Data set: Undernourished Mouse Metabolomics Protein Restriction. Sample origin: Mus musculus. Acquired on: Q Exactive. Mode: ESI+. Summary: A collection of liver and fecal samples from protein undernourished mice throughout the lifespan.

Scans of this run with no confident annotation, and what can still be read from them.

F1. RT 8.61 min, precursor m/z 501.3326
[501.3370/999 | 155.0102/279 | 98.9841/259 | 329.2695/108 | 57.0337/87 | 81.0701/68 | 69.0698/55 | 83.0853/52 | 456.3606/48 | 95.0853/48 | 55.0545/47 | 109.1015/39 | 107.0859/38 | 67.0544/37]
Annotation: Small ions: 109.1015 C8H13+, 107.0859 C8H11+, 95.0853 C7H11+, 83.0853 C6H11+, 81.0701 C6H9+, 69.0698 C5H9+, 67.0544 C5H7+, 57.0337 C3H5O+, 55.0545 C4H7+.

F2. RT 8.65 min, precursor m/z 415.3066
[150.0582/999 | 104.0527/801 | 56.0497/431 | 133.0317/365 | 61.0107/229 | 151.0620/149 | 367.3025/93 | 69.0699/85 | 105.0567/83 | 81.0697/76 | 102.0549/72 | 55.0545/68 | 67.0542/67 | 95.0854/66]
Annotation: Small ions: 102.0549 C4H8NO2+, 95.0854 C7H11+, 81.0697 C6H9+, 69.0699 C5H9+, 67.0542 C5H7+, 56.0497 C3H6N+, 55.0545 C4H7+.

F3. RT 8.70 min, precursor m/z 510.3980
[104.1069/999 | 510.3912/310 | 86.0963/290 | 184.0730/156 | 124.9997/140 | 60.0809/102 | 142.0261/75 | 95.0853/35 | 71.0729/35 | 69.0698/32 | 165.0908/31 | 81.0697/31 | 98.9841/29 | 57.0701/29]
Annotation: Small ions: 104.1069 C5H14NO+, 86.0963 C5H12N+, 60.0809 C3H10N+. Often a marker: 104.1069 (choline); isomers are possible.

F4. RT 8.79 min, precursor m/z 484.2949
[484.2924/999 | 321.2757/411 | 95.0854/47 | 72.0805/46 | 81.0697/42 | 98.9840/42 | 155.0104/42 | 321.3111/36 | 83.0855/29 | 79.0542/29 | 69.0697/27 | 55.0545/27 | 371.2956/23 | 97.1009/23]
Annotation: Small ions: 97.1009 C7H13+, 95.0854 C7H11+, 83.0855 C6H11+, 81.0697 C6H9+, 79.0542 C6H7+, 72.0805 C4H10N+, 69.0697 C5H9+, 55.0545 C4H7+.

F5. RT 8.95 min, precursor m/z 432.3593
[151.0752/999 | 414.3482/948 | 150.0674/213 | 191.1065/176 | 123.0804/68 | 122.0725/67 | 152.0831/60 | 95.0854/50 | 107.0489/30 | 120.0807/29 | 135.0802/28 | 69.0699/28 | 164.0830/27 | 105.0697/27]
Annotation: Losses from the precursor: H2O to 414.3482. Formula candidates: C26H46N3O2+, score 0.62. The first would be C26H45N3O2 as [M+H]+. If C26H46N3O2+: fragments: 414.3482 C26H44N3O+, 191.1065 C12H15O2+, 151.0752 C9H11O2+, 123.0804 C8H11O+, 95.0854 C7H11+.

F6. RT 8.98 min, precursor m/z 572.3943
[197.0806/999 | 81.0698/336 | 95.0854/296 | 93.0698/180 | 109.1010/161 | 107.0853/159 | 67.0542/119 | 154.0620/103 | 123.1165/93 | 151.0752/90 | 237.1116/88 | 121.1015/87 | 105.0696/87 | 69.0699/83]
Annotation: C34H54NO6+; most likely C34H50O6 as [M+NH4]+. No structure assigned.
Assigned peaks: 67.0542: C5H7+ | 69.0699: C5H9+ | 81.0698: C6H9+ | 93.0698: C7H9+ | 95.0854: C7H11+ | 105.0696: C8H9+ | 107.0853: C8H11+ | 109.1010: C8H13+ | 121.1015: C9H13+ | 123.1165: C9H15+ | 151.0752: C9H11O2+ | 154.0620: C8H10O3+• | 197.0806: C10H13O4+ | 237.1116: C13H17O4+

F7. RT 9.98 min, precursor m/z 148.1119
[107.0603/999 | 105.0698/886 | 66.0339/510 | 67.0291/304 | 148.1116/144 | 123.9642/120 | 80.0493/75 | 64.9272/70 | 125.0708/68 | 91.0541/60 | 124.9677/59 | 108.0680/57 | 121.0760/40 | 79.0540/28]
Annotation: Ion formula C10H14N+; adduct and structure open.
